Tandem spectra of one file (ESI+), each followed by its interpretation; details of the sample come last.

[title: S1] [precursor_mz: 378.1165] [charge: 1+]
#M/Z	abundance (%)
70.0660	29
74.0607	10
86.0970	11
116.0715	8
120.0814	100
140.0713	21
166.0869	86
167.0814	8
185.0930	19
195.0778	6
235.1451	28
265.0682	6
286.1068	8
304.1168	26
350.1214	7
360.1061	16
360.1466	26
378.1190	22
Neutral losses: C2H2O3 to 304.1168. Tentative composition C18H20NO8+. This spectrum alone may not be enough to confirm it. Estimated probability 0.71. RT 7.9 min.

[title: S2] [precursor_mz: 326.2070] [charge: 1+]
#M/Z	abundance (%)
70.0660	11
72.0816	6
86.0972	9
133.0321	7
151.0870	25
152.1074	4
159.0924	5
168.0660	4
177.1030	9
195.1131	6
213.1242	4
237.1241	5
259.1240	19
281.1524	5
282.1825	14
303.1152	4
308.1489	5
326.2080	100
Tentative composition C16H28N3O4+. This ion alone may not settle the call. Estimated probability 0.65. RT 7.9 min.

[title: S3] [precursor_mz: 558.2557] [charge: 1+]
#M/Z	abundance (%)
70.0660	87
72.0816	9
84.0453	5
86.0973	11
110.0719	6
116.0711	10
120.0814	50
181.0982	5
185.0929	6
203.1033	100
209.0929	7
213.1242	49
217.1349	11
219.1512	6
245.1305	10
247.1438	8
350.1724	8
Fragments with one fitting formula: 120.0814 C8H10N+, 116.0711 C5H10NO2+, 110.0719 C5H8N3+, 86.0973 C5H12N+, 84.0453 C4H6NO+, 72.0816 C4H10N+, 70.0660 C4H8N+. Often a marker: 120.0814 (phenylalanine immonium), 70.0660 (proline immonium); isomers are possible. Tentative formulas, best first: C27H36N5O8+ 0.09. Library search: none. RT 7.9 min.

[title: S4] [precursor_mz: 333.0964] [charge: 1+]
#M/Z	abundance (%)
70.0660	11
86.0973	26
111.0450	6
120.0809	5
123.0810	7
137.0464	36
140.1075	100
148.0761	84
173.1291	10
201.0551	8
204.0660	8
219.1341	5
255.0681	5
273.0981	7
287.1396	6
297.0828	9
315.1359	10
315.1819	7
Fragments with one fitting formula: 173.1291 C8H17N2O2+, 140.1075 C8H14NO+, 137.0464 C5H5N4O+, 123.0810 C8H11O+, 111.0450 C6H7O2+, 86.0973 C5H12N+, 70.0660 C4H8N+. Often a marker: 86.0973 (leucine or isoleucine immonium); isomers are possible. No confident formula. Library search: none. RT 7.9 min.

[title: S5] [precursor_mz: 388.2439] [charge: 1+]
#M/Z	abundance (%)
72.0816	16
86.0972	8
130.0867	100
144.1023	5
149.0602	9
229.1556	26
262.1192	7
Likely formula C18H33N3O6 ([M+H]+, ion C18H34N3O6+). Estimated probability 0.80. RT 7.9 min.

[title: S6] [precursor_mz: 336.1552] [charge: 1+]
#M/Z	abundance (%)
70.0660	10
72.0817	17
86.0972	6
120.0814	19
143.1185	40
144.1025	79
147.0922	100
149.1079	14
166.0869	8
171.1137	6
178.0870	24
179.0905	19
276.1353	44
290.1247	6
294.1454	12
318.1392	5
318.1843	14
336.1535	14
Neutral losses: C2H2O to 294.1454, C2H4O2 to 276.1353. Fragments with one fitting formula: 171.1137 C8H15N2O2+, 149.1079 C9H13N2+, 147.0922 C9H11N2+, 144.1025 C7H14NO2+, 143.1185 C7H15N2O+, 120.0814 C8H10N+, 72.0817 C4H10N+, 70.0660 C4H8N+. Often a marker: 120.0814 (phenylalanine immonium); isomers are possible. Tentative formulas, best first: C16H22N3O5+ 0.64. Top candidate: [M+H]+ of C16H21N3O5. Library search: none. RT 7.9 min.

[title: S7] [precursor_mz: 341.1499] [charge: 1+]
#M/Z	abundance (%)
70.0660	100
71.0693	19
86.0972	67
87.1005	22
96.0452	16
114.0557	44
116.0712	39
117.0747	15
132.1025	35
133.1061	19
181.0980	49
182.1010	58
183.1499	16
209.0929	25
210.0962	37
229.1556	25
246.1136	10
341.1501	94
Fragments with one fitting formula: 132.1025 C6H14NO2+, 116.0712 C5H10NO2+, 114.0557 C5H8NO2+, 96.0452 C5H6NO+, 86.0972 C5H12N+, 70.0660 C4H8N+. Often a marker: 86.0972 (leucine or isoleucine immonium), 70.0660 (proline immonium); isomers are possible. No confident formula. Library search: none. RT 7.9 min.

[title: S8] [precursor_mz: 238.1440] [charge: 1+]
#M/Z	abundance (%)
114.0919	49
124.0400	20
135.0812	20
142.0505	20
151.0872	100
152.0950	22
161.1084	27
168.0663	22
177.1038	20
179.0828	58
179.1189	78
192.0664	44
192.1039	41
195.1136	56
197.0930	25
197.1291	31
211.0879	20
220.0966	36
Neutral losses: C2H6O to 192.1039. Fragments with one fitting formula: 168.0663 C8H10NO3+, 161.1084 C10H13N2+, 142.0505 C6H8NO3+, 135.0812 C9H11O+, 124.0400 C6H6NO2+, 114.0919 C6H12NO+. No confident formula. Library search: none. RT 7.9 min.

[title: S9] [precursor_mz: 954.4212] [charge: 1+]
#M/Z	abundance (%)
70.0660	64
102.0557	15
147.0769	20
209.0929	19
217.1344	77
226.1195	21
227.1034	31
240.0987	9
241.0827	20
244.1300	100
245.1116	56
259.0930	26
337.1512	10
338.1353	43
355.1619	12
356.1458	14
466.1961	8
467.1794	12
Fragments with one fitting formula: 147.0769 C5H11N2O3+, 102.0557 C4H8NO2+, 70.0660 C4H8N+. Often a marker: 70.0660 (proline immonium); isomers are possible. No confident formula. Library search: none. RT 7.9 min.

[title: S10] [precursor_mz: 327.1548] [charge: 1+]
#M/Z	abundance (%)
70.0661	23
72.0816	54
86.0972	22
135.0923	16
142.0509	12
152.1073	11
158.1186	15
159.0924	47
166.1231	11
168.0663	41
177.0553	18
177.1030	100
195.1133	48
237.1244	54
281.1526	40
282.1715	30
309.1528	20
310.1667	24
Neutral losses: C5H8O4 to 195.1133. Tentative composition C15H23N2O6+. Estimated probability 0.89. RT 7.9 min.

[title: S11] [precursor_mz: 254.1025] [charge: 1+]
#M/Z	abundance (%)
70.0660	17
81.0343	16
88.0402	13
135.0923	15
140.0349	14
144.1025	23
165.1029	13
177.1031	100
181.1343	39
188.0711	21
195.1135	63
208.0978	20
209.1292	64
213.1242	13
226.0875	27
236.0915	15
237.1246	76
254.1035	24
Neutral losses: CH2O2 to 208.0978. The ion is C12H16NO5+. A better scan would help confirm this. Some main peaks are unassigned, so the spectrum may be mixed. RT 7.9 min.

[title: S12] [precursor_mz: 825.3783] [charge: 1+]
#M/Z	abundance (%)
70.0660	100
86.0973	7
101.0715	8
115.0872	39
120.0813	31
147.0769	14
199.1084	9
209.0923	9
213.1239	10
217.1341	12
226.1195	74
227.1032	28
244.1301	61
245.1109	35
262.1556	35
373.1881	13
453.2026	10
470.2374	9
Fragments with one fitting formula: 147.0769 C5H11N2O3+, 120.0813 C8H10N+, 115.0872 C5H11N2O+, 101.0715 C4H9N2O+, 86.0973 C5H12N+, 70.0660 C4H8N+. Often a marker: 120.0813 (phenylalanine immonium), 70.0660 (proline immonium); isomers are possible. No confident formula. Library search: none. RT 7.9 min.

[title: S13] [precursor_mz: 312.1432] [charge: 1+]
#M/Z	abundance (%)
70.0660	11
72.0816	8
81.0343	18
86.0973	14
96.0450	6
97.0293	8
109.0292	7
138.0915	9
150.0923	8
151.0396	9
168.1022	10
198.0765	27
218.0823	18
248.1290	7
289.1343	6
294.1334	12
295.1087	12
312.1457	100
Neutral losses: H2O to 294.1334, CH2O2 + H2O to 248.1290, C6H10O5 to 150.0923. Likely formula C15H21NO6 ([M+H]+, ion C15H22NO6+). Estimated probability 0.78. RT 7.9 min.

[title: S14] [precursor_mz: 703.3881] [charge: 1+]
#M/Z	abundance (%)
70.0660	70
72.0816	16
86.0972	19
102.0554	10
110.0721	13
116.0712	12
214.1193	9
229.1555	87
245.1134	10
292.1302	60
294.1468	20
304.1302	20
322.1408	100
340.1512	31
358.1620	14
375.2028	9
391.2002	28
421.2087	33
Fragments with one fitting formula: 116.0712 C5H10NO2+, 110.0721 C5H8N3+, 102.0554 C4H8NO2+, 86.0972 C5H12N+, 72.0816 C4H10N+, 70.0660 C4H8N+. Often a marker: 86.0972 (leucine or isoleucine immonium), 70.0660 (proline immonium); isomers are possible. No confident formula. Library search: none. RT 7.9 min.

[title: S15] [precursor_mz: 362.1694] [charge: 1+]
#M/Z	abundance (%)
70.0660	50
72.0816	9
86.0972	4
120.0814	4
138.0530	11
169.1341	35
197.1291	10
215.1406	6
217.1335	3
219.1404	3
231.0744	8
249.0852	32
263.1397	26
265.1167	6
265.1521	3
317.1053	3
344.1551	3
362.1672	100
Fragments with one fitting formula: 169.1341 C9H17N2O+, 120.0814 C8H10N+, 86.0972 C5H12N+, 72.0816 C4H10N+, 70.0660 C4H8N+. Often a marker: 70.0660 (proline immonium); isomers are possible. No confident formula. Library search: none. RT 7.9 min.

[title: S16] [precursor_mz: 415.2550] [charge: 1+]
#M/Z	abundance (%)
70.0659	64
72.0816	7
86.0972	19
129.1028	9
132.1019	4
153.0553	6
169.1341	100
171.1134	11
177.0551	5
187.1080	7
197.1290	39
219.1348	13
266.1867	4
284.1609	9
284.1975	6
Likely formula C19H34N4O6 ([M+H]+, ion C19H35N4O6+). Estimated probability 0.76. RT 7.9 min.

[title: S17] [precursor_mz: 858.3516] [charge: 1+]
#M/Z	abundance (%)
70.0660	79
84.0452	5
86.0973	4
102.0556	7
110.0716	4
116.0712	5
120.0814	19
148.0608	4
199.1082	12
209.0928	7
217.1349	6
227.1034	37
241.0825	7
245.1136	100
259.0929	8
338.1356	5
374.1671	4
Fragments with one fitting formula: 120.0814 C8H10N+, 102.0556 C4H8NO2+, 70.0660 C4H8N+. Often a marker: 120.0814 (phenylalanine immonium), 70.0660 (proline immonium); isomers are possible. No confident formula. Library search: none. RT 7.9 min.

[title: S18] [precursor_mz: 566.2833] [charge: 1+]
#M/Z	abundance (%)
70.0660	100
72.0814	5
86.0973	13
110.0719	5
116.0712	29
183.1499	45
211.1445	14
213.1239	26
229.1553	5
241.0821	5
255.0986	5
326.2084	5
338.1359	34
Fragments with one fitting formula: 116.0712 C5H10NO2+, 110.0719 C5H8N3+, 86.0973 C5H12N+, 70.0660 C4H8N+. Often a marker: 70.0660 (proline immonium); isomers are possible. No confident formula. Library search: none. RT 7.9 min.

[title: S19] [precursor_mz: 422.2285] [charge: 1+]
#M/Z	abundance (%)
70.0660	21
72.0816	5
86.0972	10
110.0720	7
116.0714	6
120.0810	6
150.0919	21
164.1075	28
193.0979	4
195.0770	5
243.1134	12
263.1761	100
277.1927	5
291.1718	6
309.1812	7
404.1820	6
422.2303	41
Tentative composition C21H32N3O6+. Estimated probability 0.50. RT 7.9 min.

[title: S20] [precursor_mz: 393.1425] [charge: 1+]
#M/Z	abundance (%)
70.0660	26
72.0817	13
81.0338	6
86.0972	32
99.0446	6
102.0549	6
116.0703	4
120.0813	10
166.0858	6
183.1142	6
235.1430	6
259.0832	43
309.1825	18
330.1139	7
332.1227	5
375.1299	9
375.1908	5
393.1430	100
Likely formula C17H26N2O6 ([M+K]+, ion C17H26KN2O6+). This ion alone may not settle the call. Estimated probability 0.76. RT 7.9 min.

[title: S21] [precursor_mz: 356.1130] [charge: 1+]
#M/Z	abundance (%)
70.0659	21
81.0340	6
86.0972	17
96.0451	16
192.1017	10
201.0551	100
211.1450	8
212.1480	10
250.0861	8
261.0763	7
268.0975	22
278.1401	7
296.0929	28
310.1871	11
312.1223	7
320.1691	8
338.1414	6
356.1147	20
Neutral losses: C2H4O2 to 296.0929. Fragments with one fitting formula: 96.0451 C5H6NO+, 86.0972 C5H12N+, 81.0340 C5H5O+, 70.0659 C4H8N+. Often a marker: 86.0972 (leucine or isoleucine immonium), 70.0659 (proline immonium); isomers are possible. No confident formula. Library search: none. RT 7.9 min.

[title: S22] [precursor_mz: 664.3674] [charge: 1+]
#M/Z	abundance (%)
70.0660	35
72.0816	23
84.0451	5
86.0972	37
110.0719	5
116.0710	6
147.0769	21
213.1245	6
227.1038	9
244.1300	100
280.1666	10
Likely formula C31H49N7O9 ([M+H]+, ion C31H50N7O9+). Estimated probability 0.87. RT 8.0 min.

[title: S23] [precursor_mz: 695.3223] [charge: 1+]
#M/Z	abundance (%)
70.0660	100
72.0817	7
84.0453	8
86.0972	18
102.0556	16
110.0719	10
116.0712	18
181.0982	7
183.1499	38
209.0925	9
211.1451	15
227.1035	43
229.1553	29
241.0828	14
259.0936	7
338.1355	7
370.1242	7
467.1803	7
Fragments with one fitting formula: 116.0712 C5H10NO2+, 110.0719 C5H8N3+, 102.0556 C4H8NO2+, 86.0972 C5H12N+, 84.0453 C4H6NO+, 72.0817 C4H10N+, 70.0660 C4H8N+. Often a marker: 86.0972 (leucine or isoleucine immonium), 70.0660 (proline immonium); isomers are possible. No confident formula. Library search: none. RT 8.0 min.

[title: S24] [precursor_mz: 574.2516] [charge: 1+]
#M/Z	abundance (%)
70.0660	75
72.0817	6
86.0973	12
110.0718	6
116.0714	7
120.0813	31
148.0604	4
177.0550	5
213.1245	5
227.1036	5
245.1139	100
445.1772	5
Fragments with one fitting formula: 120.0813 C8H10N+, 116.0714 C5H10NO2+, 110.0718 C5H8N3+, 86.0973 C5H12N+, 72.0817 C4H10N+, 70.0660 C4H8N+. Often a marker: 120.0813 (phenylalanine immonium), 70.0660 (proline immonium); isomers are possible. No confident formula. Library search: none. RT 8.0 min.

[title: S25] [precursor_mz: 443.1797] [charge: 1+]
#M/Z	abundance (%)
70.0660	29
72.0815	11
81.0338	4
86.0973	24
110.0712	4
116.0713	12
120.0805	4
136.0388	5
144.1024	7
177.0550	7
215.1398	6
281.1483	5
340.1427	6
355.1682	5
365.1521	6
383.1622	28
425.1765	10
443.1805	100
Fragments with one fitting formula: 144.1024 C7H14NO2+, 116.0713 C5H10NO2+, 110.0712 C5H8N3+, 86.0973 C5H12N+, 81.0338 C5H5O+, 72.0815 C4H10N+, 70.0660 C4H8N+. Often a marker: 86.0973 (leucine or isoleucine immonium), 70.0660 (proline immonium); isomers are possible. No confident formula. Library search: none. RT 8.0 min.

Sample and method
Source given for the study: cereal vinegar sediment (food)
Acquired on: Q Exactive HF-X
Material: cereal vinegar sediment
Extract: 80% methanol
Method: positive mode, HSS T3, Q Exactive HF-X
Dataset: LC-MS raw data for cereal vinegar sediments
